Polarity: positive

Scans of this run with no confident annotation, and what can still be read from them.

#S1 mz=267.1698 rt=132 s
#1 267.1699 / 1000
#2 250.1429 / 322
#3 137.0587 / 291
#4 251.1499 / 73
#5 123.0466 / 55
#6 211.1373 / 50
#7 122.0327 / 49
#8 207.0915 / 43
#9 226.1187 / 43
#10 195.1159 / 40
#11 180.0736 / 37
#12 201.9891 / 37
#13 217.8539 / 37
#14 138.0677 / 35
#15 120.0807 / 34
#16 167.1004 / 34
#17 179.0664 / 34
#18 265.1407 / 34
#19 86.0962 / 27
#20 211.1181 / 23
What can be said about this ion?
[M+H]+ of C14H22N2O3; a weak lead is COc1cc(CCC(=O)NCCCCN)ccc1O or something close to it. Likely class: Phenols.
Candidates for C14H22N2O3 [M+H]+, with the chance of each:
0.38 COc1cc(CCC(=O)NCCCCN)ccc1O
0.62 none of these
Assigned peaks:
267.1699 C14H23N2O3+ (precursor)
251.1499 C14H21NO3+•
250.1429 C14H20NO3+
138.0677 C8H10O2+•
137.0587 C8H9O2+
120.0807 C8H10N+
86.0962 C5H12N+

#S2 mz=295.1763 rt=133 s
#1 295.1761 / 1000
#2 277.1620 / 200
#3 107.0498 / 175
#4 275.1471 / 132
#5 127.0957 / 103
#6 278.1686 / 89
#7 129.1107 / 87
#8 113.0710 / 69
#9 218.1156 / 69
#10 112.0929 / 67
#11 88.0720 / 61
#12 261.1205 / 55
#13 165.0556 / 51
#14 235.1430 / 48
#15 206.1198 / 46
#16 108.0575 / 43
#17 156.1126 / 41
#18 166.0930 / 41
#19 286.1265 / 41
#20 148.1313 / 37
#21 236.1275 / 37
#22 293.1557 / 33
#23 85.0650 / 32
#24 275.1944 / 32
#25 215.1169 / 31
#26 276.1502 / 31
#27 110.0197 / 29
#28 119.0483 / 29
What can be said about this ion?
Tentative composition C14H23N4O3+. This scan alone may not settle the call.

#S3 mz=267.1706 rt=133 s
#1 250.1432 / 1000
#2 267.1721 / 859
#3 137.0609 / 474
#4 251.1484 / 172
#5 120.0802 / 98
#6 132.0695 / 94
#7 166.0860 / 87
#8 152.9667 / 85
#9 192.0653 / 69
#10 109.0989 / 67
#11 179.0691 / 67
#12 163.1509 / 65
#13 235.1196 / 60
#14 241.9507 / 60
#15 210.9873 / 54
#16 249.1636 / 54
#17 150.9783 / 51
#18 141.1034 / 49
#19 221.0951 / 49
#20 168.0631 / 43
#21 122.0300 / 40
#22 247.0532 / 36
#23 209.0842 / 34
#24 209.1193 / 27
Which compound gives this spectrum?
Precursor loses NH3 to 250.1432. By mass alone: 120.0802 C8H10N+.

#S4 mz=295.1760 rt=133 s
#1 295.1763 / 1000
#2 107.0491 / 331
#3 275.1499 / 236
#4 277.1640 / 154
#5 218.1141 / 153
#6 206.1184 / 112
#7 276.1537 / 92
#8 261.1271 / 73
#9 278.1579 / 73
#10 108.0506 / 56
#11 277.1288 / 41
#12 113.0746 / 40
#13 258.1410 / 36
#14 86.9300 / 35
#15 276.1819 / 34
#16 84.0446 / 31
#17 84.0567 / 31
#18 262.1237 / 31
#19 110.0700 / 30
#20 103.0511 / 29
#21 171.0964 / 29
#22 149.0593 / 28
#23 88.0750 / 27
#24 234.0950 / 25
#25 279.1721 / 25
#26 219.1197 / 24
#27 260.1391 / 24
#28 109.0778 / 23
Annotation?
Tentative composition C14H23N4O3+. This scan alone may not settle the call.

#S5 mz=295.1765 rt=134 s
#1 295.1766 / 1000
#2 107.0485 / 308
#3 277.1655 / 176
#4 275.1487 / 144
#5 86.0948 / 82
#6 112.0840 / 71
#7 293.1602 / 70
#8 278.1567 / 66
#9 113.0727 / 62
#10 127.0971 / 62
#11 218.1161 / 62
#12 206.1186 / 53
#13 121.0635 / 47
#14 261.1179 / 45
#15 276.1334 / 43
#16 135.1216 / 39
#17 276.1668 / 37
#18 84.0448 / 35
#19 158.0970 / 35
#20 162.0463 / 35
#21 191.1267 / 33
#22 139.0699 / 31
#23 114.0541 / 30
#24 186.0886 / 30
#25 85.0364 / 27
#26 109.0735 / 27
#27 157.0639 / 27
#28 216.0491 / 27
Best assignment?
Tentative composition C14H23N4O3+. This scan alone may not settle the call.
Assigned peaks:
295.1766 C14H23N4O3+ (precursor)
277.1655 C14H21N4O2+
158.0970 C11H12N+
157.0639 C11H9O+
127.0971 C5H11N4+
121.0635 C6H7N3+•
114.0541 C5H8NO2+
107.0485 C7H7O+
84.0448 C4H6NO+

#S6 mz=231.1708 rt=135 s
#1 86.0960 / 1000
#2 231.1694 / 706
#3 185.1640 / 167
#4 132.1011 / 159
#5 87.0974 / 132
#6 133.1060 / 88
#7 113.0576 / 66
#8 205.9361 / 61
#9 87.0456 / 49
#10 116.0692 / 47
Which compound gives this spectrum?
Likely formula C11H22N2O3 ([M+H]+, ion C11H23N2O3+).
Candidates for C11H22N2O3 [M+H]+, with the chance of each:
0.30 CCCCNCC(=O)NC(C(=O)O)C(C)C
0.12 Leucylvaline, CC(C)CC(N)C(=O)NC(C(=O)O)C(C)C
0.07 H-Ile-Val-OH, CCC(C)C(N)C(=O)NC(C(=O)O)C(C)C
0.04 Valylleucine, CC(C)CC(NC(=O)C(N)C(C)C)C(=O)O
0.47 none of these
Assigned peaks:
231.1694 C11H23N2O3+ (precursor)
185.1640 C10H21N2O+
132.1011 C6H14NO2+
86.0960 C5H12N+

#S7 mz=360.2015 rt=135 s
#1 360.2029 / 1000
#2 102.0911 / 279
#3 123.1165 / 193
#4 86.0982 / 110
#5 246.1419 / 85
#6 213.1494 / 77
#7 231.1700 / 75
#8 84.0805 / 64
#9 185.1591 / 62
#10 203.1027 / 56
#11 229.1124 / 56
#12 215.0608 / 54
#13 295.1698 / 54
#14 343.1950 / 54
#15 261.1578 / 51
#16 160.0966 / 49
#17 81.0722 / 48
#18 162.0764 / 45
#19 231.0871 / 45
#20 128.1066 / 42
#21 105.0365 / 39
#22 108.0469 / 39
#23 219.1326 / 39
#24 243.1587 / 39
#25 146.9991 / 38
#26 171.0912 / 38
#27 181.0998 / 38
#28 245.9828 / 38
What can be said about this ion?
Tentative composition C17H30NO7+.

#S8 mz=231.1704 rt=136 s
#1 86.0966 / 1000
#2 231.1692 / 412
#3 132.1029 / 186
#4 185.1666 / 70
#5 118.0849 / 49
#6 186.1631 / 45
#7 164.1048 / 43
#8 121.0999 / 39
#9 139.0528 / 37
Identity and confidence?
Likely formula C11H22N2O3 ([M+H]+, ion C11H23N2O3+). Likely class: Carboxylic acids and derivatives. This scan alone may not settle the call.
Candidates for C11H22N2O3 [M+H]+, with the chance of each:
0.30 CCCCNCC(=O)NC(C(=O)O)C(C)C
0.11 Leucylvaline, CC(C)CC(N)C(=O)NC(C(=O)O)C(C)C
0.06 H-Ile-Val-OH, CCC(C)C(N)C(=O)NC(C(=O)O)C(C)C
0.04 Valylleucine, CC(C)CC(NC(=O)C(N)C(C)C)C(=O)O
0.49 none of these
Assigned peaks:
231.1692 C11H23N2O3+ (precursor)
86.0966 C5H12N+

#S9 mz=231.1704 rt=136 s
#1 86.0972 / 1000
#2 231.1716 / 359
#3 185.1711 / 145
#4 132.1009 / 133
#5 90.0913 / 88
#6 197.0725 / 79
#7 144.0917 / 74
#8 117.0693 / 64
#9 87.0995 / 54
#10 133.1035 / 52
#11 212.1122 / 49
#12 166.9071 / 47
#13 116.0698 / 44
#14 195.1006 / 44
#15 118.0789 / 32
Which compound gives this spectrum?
Likely formula C11H22N2O3 ([M+H]+, ion C11H23N2O3+). This scan alone may not settle the call.
Assigned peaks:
231.1716 C11H23N2O3+ (precursor)
132.1009 C6H14NO2+
117.0693 C9H9+
116.0698 C5H10NO2+
90.0913 C4H12NO+
86.0972 C5H12N+

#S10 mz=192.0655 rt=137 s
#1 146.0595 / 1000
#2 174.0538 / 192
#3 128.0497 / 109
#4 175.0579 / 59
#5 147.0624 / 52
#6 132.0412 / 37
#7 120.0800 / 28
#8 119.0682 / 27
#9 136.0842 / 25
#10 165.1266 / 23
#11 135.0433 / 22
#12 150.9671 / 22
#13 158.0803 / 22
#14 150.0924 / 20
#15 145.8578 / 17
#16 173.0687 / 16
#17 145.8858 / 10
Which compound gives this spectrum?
Likely (2-oxo-2,3-dihydro-1H-indol-3-yl)acetic acid, O=C(O)CC1C(O)=Nc2ccccc21 (C10H9NO3, [M+H]+).
Candidates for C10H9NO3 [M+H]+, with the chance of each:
0.78 (2-oxo-2,3-dihydro-1H-indol-3-yl)acetic acid, O=C(O)CC1C(O)=Nc2ccccc21
0.03 4-hydroxy-1,2-dihydroquinoline-2-carboxylic acid, O=C(O)C1C=C(O)c2ccccc2N1
0.19 none of these
Assigned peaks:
174.0538 C10H8NO2+
146.0595 C9H8NO+
128.0497 C9H6N+

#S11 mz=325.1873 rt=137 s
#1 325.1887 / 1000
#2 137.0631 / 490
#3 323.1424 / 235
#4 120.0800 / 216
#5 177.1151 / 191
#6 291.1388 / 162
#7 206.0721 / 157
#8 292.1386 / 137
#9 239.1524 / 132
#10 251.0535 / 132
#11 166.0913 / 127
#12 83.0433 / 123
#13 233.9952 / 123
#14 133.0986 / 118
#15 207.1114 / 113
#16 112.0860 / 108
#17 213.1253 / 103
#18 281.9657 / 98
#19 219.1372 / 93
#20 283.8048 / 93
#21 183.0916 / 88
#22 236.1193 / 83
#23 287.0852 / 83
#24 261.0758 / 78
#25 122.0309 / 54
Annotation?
By mass alone: 120.0800 C8H10N+, 112.0860 C5H10N3+.

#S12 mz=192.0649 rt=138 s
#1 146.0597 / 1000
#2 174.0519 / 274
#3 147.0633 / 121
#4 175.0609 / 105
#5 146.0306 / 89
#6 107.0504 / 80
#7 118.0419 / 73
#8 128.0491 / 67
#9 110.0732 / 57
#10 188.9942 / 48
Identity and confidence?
[M+H]+ of C10H9NO3; best candidate, uncertain: (2-oxo-2,3-dihydro-1H-indol-3-yl)acetic acid, O=C(O)CC1C(O)=Nc2ccccc21. This scan alone may not settle the call.
Candidates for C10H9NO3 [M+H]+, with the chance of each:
0.55 (2-oxo-2,3-dihydro-1H-indol-3-yl)acetic acid, O=C(O)CC1C(O)=Nc2ccccc21
0.04 5-hydroxyindole-3-acetic acid, O=C(O)Cc1c[nH]c2ccc(O)cc12
0.41 none of these
Assigned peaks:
146.0597 C9H8NO+
128.0491 C9H6N+

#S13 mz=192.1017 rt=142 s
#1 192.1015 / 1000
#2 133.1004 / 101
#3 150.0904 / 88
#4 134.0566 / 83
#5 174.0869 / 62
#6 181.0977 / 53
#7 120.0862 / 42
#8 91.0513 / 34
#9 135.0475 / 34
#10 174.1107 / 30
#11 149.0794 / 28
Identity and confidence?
Ion formula C11H14NO2+; adduct and structure open.

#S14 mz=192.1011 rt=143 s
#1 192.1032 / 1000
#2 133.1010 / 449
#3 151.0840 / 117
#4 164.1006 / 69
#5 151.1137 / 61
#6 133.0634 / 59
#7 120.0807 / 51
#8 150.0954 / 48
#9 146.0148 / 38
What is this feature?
By mass alone: 133.1010 C10H13+, 120.0807 C8H10N+. Candidate ion formulas, none certain: C11H14NO2+ (37% of fragment height).

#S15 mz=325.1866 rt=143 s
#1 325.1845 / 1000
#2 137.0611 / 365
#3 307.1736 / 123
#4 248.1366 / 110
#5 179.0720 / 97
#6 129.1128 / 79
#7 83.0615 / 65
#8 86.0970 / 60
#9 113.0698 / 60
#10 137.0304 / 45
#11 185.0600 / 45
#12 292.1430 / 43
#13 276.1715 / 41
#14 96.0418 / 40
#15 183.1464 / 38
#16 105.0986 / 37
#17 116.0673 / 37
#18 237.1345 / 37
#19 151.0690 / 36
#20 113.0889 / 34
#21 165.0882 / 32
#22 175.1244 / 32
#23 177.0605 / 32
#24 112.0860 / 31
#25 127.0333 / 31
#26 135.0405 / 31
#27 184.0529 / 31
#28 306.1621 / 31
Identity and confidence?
By mass alone: 129.1128 C5H13N4+, 112.0860 C5H10N3+.

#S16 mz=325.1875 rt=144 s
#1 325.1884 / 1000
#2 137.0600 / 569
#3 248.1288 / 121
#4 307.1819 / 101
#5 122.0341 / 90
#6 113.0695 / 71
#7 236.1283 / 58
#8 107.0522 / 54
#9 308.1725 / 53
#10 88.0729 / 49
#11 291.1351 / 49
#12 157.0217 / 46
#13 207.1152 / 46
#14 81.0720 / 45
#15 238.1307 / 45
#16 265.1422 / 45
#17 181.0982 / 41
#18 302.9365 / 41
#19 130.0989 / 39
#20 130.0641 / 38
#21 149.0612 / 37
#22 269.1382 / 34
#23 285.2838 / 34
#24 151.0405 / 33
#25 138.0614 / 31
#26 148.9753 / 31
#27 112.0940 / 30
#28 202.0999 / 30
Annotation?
By mass alone: 137.0600 C8H9O2+, 122.0341 C5H4N3O+.

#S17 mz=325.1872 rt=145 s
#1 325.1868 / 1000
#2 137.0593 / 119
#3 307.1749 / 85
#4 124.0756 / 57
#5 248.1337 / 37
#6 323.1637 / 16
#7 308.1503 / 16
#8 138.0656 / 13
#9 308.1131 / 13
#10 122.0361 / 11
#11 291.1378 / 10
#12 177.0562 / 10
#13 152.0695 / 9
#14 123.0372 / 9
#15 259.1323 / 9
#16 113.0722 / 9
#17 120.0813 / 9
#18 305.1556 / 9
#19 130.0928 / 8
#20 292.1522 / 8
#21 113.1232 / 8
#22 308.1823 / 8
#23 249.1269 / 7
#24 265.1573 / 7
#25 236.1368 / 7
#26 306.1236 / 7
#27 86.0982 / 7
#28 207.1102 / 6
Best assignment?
Precursor loses H2O to 307.1749. Candidate ion formulas, none certain: C15H25N4O4+ (51% of fragment height). The first would be C15H24N4O4 as [M+H]+. Assuming C15H25N4O4+: main product ions: 307.1749 C15H23N4O3+, 152.0695 C8H10NO2+, 137.0593 C8H9O2+, 124.0756 C7H10NO+, 120.0813 C8H10N+.

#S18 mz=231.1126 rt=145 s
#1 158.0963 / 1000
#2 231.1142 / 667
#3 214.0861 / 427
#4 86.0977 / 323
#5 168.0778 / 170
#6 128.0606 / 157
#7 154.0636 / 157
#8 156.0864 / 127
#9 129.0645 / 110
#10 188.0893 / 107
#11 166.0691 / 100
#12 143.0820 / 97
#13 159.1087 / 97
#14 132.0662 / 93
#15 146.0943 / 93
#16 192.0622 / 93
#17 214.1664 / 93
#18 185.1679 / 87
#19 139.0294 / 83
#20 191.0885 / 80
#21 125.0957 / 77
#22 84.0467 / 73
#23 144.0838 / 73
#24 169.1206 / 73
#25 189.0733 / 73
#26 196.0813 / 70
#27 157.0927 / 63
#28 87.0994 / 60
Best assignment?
Precursor loses NH3 to 214.0861. By mass alone: 158.0963 C11H12N+, 125.0957 C8H13O+.

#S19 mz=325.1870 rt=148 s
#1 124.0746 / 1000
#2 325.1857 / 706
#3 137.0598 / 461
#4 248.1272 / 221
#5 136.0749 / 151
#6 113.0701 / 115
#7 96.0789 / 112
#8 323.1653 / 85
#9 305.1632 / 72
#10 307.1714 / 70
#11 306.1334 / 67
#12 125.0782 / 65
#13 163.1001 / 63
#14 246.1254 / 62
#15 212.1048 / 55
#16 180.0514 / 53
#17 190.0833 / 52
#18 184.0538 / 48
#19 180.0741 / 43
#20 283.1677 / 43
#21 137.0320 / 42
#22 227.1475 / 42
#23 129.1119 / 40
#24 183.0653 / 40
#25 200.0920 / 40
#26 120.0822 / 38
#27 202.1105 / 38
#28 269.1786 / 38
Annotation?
By mass alone: 137.0598 C8H9O2+, 113.0701 C5H9N2O+. Candidate ion formulas, none certain: C15H25N4O4+ (51% of fragment height).
